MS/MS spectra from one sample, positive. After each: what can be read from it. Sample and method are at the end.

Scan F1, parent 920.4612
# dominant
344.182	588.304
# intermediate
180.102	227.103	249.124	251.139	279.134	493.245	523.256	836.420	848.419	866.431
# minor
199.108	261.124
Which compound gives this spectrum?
Losses from the precursor: 3 H2O to 866.431. It comes off at 350 s.

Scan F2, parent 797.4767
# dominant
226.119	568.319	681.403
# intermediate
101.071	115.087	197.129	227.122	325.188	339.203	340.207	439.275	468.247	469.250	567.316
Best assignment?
C37H65N8O11+; most likely C37H64N8O11 as [M+H]+. No structure assigned. This scan alone may not settle the call. Estimated probability 0.78. It comes off at 350 s.

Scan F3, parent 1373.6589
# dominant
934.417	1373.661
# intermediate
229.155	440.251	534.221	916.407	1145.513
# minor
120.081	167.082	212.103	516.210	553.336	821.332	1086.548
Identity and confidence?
Low-mass fragments fit 167.082 C8H11N2O2+, 120.081 C8H10N+. It comes off at 351 s.

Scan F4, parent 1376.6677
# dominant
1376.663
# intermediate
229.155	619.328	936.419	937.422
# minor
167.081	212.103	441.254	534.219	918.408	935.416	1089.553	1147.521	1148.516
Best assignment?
Low-mass fragments fit 167.081 C8H11N2O2+. It comes off at 352 s.

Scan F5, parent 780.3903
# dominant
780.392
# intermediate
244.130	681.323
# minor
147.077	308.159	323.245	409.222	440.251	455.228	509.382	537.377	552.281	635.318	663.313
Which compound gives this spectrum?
C37H55N7NaO10+; most likely C37H55N7O10 as [M+Na]+. No structure assigned. Class: Carboxylic acids and derivatives. This scan alone may not settle the call. Estimated probability 0.86. It comes off at 354 s.
Candidates for C37H55N7O10 [M+Na]+, with the chance of each: 0.17 CC(NC(=O)C(N)C(C)C)C(=O)N1CCCC1C(=O)NC(Cc1ccccc1)C(=O)N1CCCC1C(=O)NC(CCC(=O)O)C(=O)NC(C(=O)O)C(C)C (in silico) | 0.83 none of these

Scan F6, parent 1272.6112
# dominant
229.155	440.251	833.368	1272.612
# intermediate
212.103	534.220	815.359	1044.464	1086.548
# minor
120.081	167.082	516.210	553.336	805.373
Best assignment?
Low-mass fragments fit 167.082 C8H11N2O2+, 120.081 C8H10N+. It comes off at 354 s.

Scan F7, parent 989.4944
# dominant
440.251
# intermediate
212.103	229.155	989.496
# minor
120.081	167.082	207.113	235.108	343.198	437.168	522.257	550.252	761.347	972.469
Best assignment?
C45H69N10O15+; most likely C45H68N10O15 as [M+H]+. No structure assigned. Estimated probability 0.85. It comes off at 356 s.

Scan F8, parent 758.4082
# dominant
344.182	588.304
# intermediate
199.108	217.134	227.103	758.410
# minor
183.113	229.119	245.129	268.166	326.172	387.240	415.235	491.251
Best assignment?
C37H56N7O10+; most likely C37H55N7O10 as [M+H]+. No structure assigned. Estimated probability 0.86. It comes off at 356 s.
Candidates for C37H55N7O10 [M+H]+, with the chance of each: 0.22 CC(NC(=O)C(N)C(C)C)C(=O)N1CCCC1C(=O)NC(Cc1ccccc1)C(=O)N1CCCC1C(=O)NC(CCC(=O)O)C(=O)NC(C(=O)O)C(C)C (in silico) | 0.78 none of these

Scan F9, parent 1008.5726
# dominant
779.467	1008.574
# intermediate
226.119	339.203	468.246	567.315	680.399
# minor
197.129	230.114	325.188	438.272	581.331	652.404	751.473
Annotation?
Peaks explained: 567.315 C27H39N10O4+, 468.246 C22H30N9O3+, 339.203 C17H23N8+, 226.119 C10H16N3O3+. [M+H]+ of C46H77N11O14; a weak lead is CCC(C)C(NC(=O)C(CCC(=O)O)NC(=O)C(CC(C)C)NC(=O)C(CCC(N)=O)NC(=O)C1CCCN1C(=O)C(N)C(C)C)C(=O)NC(C(=O)N1CCCC1C(=O)NC(CC(N)=O)C(=O)O)C(C)C or something close to it. Class: Peptidomimetics. Estimated probability 0.51. It comes off at 357 s.
Candidates for C46H77N11O14 [M+H]+, with the chance of each: 0.18 CCC(C)C(NC(=O)C(CCC(=O)O)NC(=O)C(CC(C)C)NC(=O)C(CCC(N)=O)NC(=O)C1CCCN1C(=O)C(N)C(C)C)C(=O)NC(C(=O)N1CCCC1C(=O)NC(CC(N)=O)C(=O)O)C(C)C | 0.82 none of these

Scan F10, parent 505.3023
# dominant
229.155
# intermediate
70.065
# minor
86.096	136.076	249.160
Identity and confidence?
[M+H]+ of C26H40N4O6; a weak lead is CCC(C)C(NC(=O)C1CCCN1C(=O)C(NC(=O)C(N)Cc1ccc(O)cc1)C(C)CC)C(=O)O or something close to it. Estimated probability 0.53. It comes off at 358 s.

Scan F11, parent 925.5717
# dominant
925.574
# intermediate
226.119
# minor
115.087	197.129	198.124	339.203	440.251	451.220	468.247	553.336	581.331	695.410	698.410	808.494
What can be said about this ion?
Assigned ions: 468.247 C22H30N9O3+, 339.203 C17H23N8+, 226.119 C10H16N3O3+. C43H77N10O12+; most likely C43H76N10O12 as [M+H]+. No structure assigned. Estimated probability 0.83. It comes off at 359 s.

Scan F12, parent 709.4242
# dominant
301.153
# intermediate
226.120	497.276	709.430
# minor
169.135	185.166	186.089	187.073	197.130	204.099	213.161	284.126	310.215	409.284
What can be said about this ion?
C33H57N8O9+; most likely C33H56N8O9 as [M+H]+. No structure assigned. Estimated probability 0.83. It comes off at 362 s.

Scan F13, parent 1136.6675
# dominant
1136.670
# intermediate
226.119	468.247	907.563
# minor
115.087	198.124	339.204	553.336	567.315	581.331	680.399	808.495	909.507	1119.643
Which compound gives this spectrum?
Low-mass fragments fit 115.087 C5H11N2O+. It comes off at 366 s.

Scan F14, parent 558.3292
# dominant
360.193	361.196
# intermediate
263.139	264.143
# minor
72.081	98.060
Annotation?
[M+H]+ of C29H43N5O6; probably CC(C)C(N)C(=O)NC(C(=O)N1CCCC1C(=O)N1CCCC1C(=O)NC(Cc1ccccc1)C(=O)O)C(C)C or a near isomer. Class: Polypeptides. Estimated probability 0.77. It comes off at 369 s.
Candidates for C29H43N5O6 [M+H]+, with the chance of each: 0.77 CC(C)C(N)C(=O)NC(C(=O)N1CCCC1C(=O)N1CCCC1C(=O)NC(Cc1ccccc1)C(=O)O)C(C)C | 0.23 none of these

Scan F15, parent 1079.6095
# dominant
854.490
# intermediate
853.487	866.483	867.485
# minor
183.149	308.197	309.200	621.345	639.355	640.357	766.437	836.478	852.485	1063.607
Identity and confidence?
Main product ions: 866.483 C36H68N9O15+, 308.197 C16H26N3O3+, 183.149 C10H19N2O+. Ion formula probably C49H83N12O15+. Estimated probability 0.67. It comes off at 370 s.

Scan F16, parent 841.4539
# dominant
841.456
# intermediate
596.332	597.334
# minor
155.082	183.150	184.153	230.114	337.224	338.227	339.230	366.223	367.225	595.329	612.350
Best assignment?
Low-mass fragments fit 155.082 C7H11N2O2+. It comes off at 373 s.

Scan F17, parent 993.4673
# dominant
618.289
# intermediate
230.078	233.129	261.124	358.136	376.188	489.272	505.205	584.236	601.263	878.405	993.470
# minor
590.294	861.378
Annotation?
C47H65N10O14+; most likely C47H64N10O14 as [M+H]+. No structure assigned. Estimated probability 0.74. It comes off at 373 s.

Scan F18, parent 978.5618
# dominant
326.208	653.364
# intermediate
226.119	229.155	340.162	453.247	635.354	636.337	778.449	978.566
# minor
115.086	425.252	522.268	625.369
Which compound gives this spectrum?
C45H76N11O13+; most likely C45H75N11O13 as [M+H]+. No structure assigned. Estimated probability 0.78. It comes off at 373 s.

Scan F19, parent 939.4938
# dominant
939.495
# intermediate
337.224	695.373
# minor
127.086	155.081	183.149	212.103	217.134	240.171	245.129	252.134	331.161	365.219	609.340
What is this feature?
C45H67N10O12+; most likely C45H66N10O12 as [M+H]+. No structure assigned. Estimated probability 0.89. It comes off at 375 s.

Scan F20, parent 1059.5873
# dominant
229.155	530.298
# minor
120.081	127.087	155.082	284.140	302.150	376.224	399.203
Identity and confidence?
Main product ions: 229.155 C11H21N2O3+, 127.087 C6H11N2O+. Ion formula C54H79N10O12+; adduct and structure open. Estimated probability 0.96. It comes off at 377 s.

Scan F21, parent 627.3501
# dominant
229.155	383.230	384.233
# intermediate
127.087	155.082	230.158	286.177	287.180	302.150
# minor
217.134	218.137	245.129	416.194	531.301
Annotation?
Peaks explained: 384.233 C27H30NO+, 229.155 C11H21N2O3+. [M+H]+ of C32H46N6O7; a weak lead is Isoleucine, L-prolyl-phenylalanyl-prolylglycyl-prolyl-, CCC(C)C(NC(=O)C1CCCN1C(=O)CNC(=O)C1CCCN1C(=O)C(Cc1ccccc1)NC(=O)C1CCCN1)C(=O)O or something close to it. Estimated probability 0.65. It comes off at 377 s.
Candidates for C32H46N6O7 [M+H]+, with the chance of each: 0.65 Isoleucine, L-prolyl-phenylalanyl-prolylglycyl-prolyl-, CCC(C)C(NC(=O)C1CCCN1C(=O)CNC(=O)C1CCCN1C(=O)C(Cc1ccccc1)NC(=O)C1CCCN1)C(=O)O | 0.35 none of these

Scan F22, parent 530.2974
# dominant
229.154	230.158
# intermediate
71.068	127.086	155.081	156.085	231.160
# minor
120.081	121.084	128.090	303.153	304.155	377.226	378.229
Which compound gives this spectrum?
[M+H]+ of C27H39N5O6; a weak lead is CCC(C)C(NC(=O)C1CCCN1C(=O)C(Cc1ccccc1)NC(=O)C1CCCN1C(=O)CN)C(=O)O or something close to it. Estimated probability 0.52. It comes off at 378 s.
Candidates for C27H39N5O6 [M+H]+, with the chance of each: 0.30 CCC(C)C(NC(=O)C1CCCN1C(=O)C(Cc1ccccc1)NC(=O)C1CCCN1C(=O)CN)C(=O)O | 0.11 CC(C)CC(NC(=O)C1CCCN1C(=O)C(Cc1ccccc1)NC(=O)C1CCCN1C(=O)CN)C(=O)O | 0.59 none of these

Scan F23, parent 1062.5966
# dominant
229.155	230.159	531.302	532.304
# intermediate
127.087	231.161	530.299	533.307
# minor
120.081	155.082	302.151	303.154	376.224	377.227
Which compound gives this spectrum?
Low-mass fragments fit 155.082 C7H11N2O2+, 127.087 C6H11N2O+, 120.081 C8H10N+. It comes off at 378 s.

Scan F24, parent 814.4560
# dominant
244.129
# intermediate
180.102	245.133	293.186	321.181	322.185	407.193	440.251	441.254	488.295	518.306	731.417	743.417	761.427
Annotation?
C37H64N7O13+; most likely C37H63N7O13 as [M+H]+. No structure assigned. This scan alone may not settle the call. Estimated probability 0.73. It comes off at 380 s.

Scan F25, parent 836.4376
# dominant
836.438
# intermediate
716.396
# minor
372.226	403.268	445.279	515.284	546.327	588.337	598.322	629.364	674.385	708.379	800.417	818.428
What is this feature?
Losses from the precursor: H2O to 818.428, 2 H2O to 800.417, C6H10O5 to 674.385. C37H63N7NaO13+; most likely C37H63N7O13 as [M+Na]+. No structure assigned. Another ion of the same compound would help confirm this. Estimated probability 0.73. It comes off at 381 s.

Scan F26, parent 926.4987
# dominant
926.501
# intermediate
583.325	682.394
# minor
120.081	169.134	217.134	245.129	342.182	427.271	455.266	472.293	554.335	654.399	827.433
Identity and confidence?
Fragments: 583.325 C34H47O8+, 217.134 C13H17N2O+. [M+H]+ of C45H67N9O12; a weak lead is CCC(C)C(NC(=O)C(Cc1ccccc1)NC(=O)C1CCCN1C(=O)C1CCCN1C(=O)C(N)C(C)C)C(=O)NC(CCC(N)=O)C(=O)N1CCCC1C(=O)NC(CCC(=O)O)C(=O)O or something close to it. Estimated probability 0.50. It comes off at 382 s.

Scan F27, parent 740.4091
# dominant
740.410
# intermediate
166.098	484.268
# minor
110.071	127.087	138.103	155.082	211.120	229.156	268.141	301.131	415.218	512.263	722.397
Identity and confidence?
Low-mass fragments fit 110.071 C5H8N3+. It comes off at 382 s.

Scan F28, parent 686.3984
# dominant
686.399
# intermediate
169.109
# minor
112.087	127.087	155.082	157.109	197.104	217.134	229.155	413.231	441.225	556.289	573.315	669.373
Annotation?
[M+H]+ of C33H51N9O7; a weak lead is CCC(C)C(NC(=O)C1CCCN1C(=O)C(Cc1ccccc1)NC(=O)C1CCCN1C(=O)CNC(=O)C(N)CCCNC(=N)N)C(=O)O or something close to it. Class: Polypeptides. Estimated probability 0.60. It comes off at 382 s.
Candidates for C33H51N9O7 [M+H]+, with the chance of each: 0.60 CCC(C)C(NC(=O)C1CCCN1C(=O)C(Cc1ccccc1)NC(=O)C1CCCN1C(=O)CNC(=O)C(N)CCCNC(=N)N)C(=O)O | 0.03 CC(C)CC(NC(=O)C1CCCN1C(=O)C(Cc1ccccc1)NC(=O)C1CCCN1C(=O)CNC(=O)C(N)CCCNC(=N)N)C(=O)O (in silico) | 0.37 none of these

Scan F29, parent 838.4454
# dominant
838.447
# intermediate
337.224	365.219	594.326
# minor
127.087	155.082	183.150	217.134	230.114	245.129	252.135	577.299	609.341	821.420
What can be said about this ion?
Losses from the precursor: NH3 to 821.420. Fragment formulas: 365.219 C19H25N8+, 337.224 C17H29N4O3+. [M+H]+ of C41H59N9O10; a weak lead is CCC(C)C(NC(=O)C1CCCN1C(=O)CNC(=O)C1CCCN1C(=O)C(Cc1ccccc1)NC(=O)C1CCCN1)C(=O)N1CCCC1C(=O)NC(CC(N)=O)C(=O)O or something close to it. Estimated probability 0.51. It comes off at 383 s.
Candidates for C41H59N9O10 [M+H]+, with the chance of each: 0.47 CCC(C)C(NC(=O)C1CCCN1C(=O)CNC(=O)C1CCCN1C(=O)C(Cc1ccccc1)NC(=O)C1CCCN1)C(=O)N1CCCC1C(=O)NC(CC(N)=O)C(=O)O | 0.05 CC(C)CC(NC(=O)C1CCCN1C(=O)CNC(=O)C1CCCN1C(=O)C(Cc1ccccc1)NC(=O)C1CCCN1)C(=O)N1CCCC1C(=O)NC(CC(N)=O)C(=O)O (in silico) | 0.48 none of these

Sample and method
Organism or sample type: Bifidobacterium longum
Acquired on: Orbitrap Fusion Lumos
Preparation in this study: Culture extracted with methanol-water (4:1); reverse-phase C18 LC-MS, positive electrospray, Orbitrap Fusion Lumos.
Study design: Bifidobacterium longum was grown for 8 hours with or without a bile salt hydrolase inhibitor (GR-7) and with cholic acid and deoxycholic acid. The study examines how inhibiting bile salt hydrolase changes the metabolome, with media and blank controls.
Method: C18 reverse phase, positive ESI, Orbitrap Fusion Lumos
Treatment: GR-7 (bile salt hydrolase inhibitor) with cholic acid and deoxycholic acid
Extract: methanol-water (4:1)
Time: 8 hours
Material: culture
Data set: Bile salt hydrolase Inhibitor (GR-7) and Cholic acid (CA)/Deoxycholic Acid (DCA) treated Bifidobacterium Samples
Keywords: Bifidobacterium, Bile Acids, GR-7
